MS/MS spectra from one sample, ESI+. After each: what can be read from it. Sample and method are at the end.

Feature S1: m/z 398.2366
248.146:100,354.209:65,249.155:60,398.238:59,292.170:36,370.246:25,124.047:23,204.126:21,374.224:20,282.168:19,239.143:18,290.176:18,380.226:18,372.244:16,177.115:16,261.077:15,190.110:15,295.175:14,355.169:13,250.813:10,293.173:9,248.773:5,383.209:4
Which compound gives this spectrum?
Ion C17H36NO9+, likely [M+H]+ of C17H35NO9; structure open. This scan alone may not settle the call. Confidence 0.84. RT 140 s.
Ranked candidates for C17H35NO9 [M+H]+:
- O=CN(CCOCCOCCOCCO)CCOCCOCCOCCO (in silico), p=0.10
- not listed, p=0.90
Peak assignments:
- 398.238 C17H36NO9+ precursor
- 380.226 C17H34NO8+ loss of H2O
- 370.246 C16H36NO8+ loss of CO
- 354.209 C15H32NO8+ loss of C2H4O
- 295.175 C13H27O7+ loss of C4H9NO2
- 282.168 C15H24NO4+ loss of C2H12O5
- 248.146 C11H22NO5+ loss of C6H14O4

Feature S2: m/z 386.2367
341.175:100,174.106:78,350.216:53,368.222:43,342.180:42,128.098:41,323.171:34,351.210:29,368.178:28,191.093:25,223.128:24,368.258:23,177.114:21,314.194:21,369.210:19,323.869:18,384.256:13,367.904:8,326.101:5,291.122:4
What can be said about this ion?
Tentative composition C20H33N3NaO3+. This scan alone may not settle the call. RT 140 s.

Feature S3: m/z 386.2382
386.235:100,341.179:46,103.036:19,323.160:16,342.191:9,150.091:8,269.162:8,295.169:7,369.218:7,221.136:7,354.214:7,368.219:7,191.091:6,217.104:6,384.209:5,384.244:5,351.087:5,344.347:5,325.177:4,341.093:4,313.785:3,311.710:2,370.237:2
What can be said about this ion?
Losses from the precursor: CH4O to 354.214, C2H7N to 341.179. RT 142 s.

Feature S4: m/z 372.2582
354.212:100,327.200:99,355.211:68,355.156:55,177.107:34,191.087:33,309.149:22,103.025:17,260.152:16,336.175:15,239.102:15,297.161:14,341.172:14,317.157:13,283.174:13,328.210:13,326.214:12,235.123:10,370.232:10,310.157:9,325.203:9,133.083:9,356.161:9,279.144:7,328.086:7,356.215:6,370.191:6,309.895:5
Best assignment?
Losses from the precursor: C2H7N to 327.200, C2H6O to 326.214. RT 142 s.

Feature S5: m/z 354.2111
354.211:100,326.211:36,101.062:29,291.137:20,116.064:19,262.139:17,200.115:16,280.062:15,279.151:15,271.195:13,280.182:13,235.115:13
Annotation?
Tentative composition C15H32NO8+. This scan alone may not settle the call. RT 143 s.

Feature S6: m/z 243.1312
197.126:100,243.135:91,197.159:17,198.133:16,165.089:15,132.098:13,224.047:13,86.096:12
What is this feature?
Ion C11H19N2O4+, likely [M+H]+ of C11H18N2O4; structure open. Confidence 0.86. RT 144 s.
Ranked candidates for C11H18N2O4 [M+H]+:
- Pyroglutamylleucine, CC(C)CC(NC(=O)C1CCC(=O)N1)C(=O)O, p=0.35
- PyroglutamylIsoleucine, CCC(C)C(NC(=O)C1CCC(=O)N1)C(=O)O, p=0.06
- 2-[(5-oxopyrrolidine-2-carbonyl)amino]hexanoic acid, CCCCC(NC(=O)C1CCC(=O)N1)C(=O)O, p=0.04
- not listed, p=0.55
Peak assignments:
- 243.135 C11H19N2O4+ precursor
- 197.126 C10H17N2O2+ loss of CH2O2
- 165.089 C10H13O2+ loss of CH6N2O2
- 86.096 C5H12N+ loss of C6H7NO4

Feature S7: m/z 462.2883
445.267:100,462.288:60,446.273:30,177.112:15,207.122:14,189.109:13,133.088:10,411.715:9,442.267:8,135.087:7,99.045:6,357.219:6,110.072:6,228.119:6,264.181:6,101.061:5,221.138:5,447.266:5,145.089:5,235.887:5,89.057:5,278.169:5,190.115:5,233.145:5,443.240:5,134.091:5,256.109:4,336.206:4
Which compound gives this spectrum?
Ion C19H44NO11+, likely [M+NH4]+ of C19H40O11; structure open. This scan alone may not settle the call. Confidence 0.81. RT 145 s.
Ranked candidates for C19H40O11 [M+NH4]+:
- OCCOCCOCCOCCOCCOCC(O)COCCOCCOCCO (in silico), p=0.07
- OCCOCCOCCOCCOCC(O)COCCOCCOCCOCCO (in silico), p=0.06
- not listed, p=0.87
Peak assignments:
- 462.288 C19H44NO11+ precursor
- 445.267 C19H41O11+ loss of NH3
- 221.138 C10H21O5+
- 207.122 C9H19O5+
- 177.112 C8H17O4+
- 101.061 C5H9O2+
- 99.045 C5H7O2+

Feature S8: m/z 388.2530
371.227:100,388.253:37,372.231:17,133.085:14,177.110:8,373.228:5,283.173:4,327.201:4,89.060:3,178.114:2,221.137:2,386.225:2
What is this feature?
[M+NH4]+ of C16H34O9, probably Octaethylene glycol, OCCOCCOCCOCCOCCOCCOCCOCCO. Confidence 0.89. RT 146 s.
Ranked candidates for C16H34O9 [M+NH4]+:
- Octaethylene glycol, OCCOCCOCCOCCOCCOCCOCCOCCO, p=0.89
- not listed, p=0.11
Peak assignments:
- 388.253 C16H38NO9+ precursor
- 371.227 C16H35O9+ loss of NH3
- 177.110 C8H17O4+
- 133.085 C6H13O3+

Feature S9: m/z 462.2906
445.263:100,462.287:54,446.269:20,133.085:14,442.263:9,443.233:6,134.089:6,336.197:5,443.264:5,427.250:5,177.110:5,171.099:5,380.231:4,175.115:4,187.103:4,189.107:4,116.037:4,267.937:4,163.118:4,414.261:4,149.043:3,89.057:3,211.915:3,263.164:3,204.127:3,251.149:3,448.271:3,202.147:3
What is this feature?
Ion C19H44NO11+, likely [M+NH4]+ of C19H40O11; structure open. This scan alone may not settle the call. Confidence 0.81. RT 147 s.
Ranked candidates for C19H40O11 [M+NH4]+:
- OCCOCCOCCOCCOCCOCC(O)COCCOCCOCCO (in silico), p=0.07
- OCCOCCOCCOCCOCC(O)COCCOCCOCCOCCO (in silico), p=0.06
- not listed, p=0.87
Peak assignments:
- 462.287 C19H44NO11+ precursor
- 445.263 C19H41O11+ loss of NH3
- 427.250 C19H39O10+ loss of H2O + NH3
- 380.231 C17H34NO8+ loss of C2H10O3
- 133.085 C6H13O3+

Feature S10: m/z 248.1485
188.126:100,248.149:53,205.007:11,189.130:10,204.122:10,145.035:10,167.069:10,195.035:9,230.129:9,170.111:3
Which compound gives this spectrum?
Ion C11H22NO5+, likely [M+H]+ of C11H21NO5; structure open. This scan alone may not settle the call. Confidence 0.90. RT 147 s.
Ranked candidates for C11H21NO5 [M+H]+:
- 3-[(2,4-dihydroxy-3,3-dimethylbutanoyl)amino]propyl acetate, CC(=O)OCCCNC(=O)C(O)C(C)(C)CO, p=0.14
- CC(=O)OCC(C)(C)C(O)C(=O)NCCCO (in silico), p=0.04
- not listed, p=0.82
Peak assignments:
- 248.149 C11H22NO5+ precursor
- 204.122 C9H18NO4+ loss of C2H4O
- 188.126 C9H18NO3+ loss of C2H4O2
- 167.069 C9H11O3+ loss of C2H11NO2

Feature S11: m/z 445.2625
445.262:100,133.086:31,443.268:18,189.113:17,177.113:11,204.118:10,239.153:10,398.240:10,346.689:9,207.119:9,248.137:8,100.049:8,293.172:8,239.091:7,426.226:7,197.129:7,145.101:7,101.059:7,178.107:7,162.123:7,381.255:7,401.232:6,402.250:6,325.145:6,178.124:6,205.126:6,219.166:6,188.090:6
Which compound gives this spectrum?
Composition C19H41O11+; not identified further. Another ion of the same compound would help confirm this. RT 148 s.

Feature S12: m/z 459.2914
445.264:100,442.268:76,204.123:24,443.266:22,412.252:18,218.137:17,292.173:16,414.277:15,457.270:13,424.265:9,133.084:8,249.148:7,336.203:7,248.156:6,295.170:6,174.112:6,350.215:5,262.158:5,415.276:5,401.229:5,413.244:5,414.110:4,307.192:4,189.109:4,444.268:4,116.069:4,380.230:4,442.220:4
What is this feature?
Tentative composition C19H43N2O10+. Another ion of the same compound would help confirm this. RT 148 s.

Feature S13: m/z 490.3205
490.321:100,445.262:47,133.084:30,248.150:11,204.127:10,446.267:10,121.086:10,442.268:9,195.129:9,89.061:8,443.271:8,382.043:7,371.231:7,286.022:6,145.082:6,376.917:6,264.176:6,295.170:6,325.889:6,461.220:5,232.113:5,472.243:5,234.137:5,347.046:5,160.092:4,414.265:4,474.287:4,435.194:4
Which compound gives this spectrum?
Losses from the precursor: C2H7N to 445.262. By mass alone: 121.086 C5H13O3+, 89.061 C4H9O2+. RT 149 s.

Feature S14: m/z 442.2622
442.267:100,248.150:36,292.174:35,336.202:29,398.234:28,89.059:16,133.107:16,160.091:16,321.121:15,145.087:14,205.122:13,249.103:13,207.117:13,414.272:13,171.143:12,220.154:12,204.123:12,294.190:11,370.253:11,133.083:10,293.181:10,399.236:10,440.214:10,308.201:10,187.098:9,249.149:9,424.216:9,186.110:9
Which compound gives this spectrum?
Ion C19H40NO10+, likely [M+H]+ of C19H39NO10; structure open. This scan alone may not settle the call. Confidence 0.76. RT 149 s.
Ranked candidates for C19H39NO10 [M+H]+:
- O=CN(CCOCCOCCOCCO)CCOCCOCCOCCOCCO (in silico), p=0.13
- not listed, p=0.87
Peak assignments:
- 442.267 C19H40NO10+ precursor
- 414.272 C18H40NO9+ loss of CO
- 398.234 C17H36NO9+ loss of C2H4O
- 336.202 C15H30NO7+ loss of C4H10O3
- 294.190 C13H28NO6+ loss of C6H12O4
- 292.174 C13H26NO6+ loss of C6H14O4
- 248.150 C11H22NO5+ loss of C8H18O5
- 220.154 C10H22NO4+
- 207.117 C16H15+
- 205.122 C13H17O2+
- 204.123 C9H18NO4+
- 187.098 C9H15O4+
- 186.110 C9H16NO3+
- 145.087 C7H13O3+
- 89.059 C4H9O2+

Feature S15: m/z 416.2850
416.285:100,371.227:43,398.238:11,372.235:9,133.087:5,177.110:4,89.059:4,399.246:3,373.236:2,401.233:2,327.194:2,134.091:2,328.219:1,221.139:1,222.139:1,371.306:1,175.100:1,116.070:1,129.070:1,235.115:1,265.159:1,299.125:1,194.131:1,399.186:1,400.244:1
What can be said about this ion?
Losses from the precursor: C2H7N to 371.227. By mass alone: 89.059 C4H9O2+. RT 149 s.

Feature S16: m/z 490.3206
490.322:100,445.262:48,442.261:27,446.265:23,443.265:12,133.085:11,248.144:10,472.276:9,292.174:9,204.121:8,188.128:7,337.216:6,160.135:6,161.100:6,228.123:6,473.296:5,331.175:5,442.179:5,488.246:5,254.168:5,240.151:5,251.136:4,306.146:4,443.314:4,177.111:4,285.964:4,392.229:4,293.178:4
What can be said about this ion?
Losses from the precursor: NH3 to 473.296, C2H7N to 445.262. By mass alone: 160.135 C8H18NO2+. RT 150 s.

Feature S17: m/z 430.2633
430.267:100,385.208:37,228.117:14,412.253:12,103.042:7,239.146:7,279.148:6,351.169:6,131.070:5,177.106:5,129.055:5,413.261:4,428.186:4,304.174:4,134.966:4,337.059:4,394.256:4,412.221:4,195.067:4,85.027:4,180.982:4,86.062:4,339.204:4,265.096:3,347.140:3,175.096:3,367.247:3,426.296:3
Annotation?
Losses from the precursor: H2O to 412.253, C2H7N to 385.208. RT 151 s.

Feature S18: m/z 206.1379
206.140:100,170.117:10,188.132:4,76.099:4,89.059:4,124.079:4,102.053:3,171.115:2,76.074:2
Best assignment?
[M+H]+ of C9H19NO4; best candidate, uncertain: Dexpanthenol, CC(C)(CO)C(O)C(=O)NCCCO. RT 152 s.

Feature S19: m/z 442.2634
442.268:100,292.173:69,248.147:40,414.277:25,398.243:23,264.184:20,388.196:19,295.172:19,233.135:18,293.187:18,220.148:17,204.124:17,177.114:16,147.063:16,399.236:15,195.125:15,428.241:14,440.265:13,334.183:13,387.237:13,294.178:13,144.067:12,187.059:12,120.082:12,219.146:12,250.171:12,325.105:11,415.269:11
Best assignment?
Tentative composition C19H40NO10+. This scan alone may not settle the call. RT 152 s.

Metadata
Sample origin: Homo sapiens
Instrument: maXis
Preparation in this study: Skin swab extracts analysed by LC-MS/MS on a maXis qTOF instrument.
Material: skin swab extract
Study: skin swabs
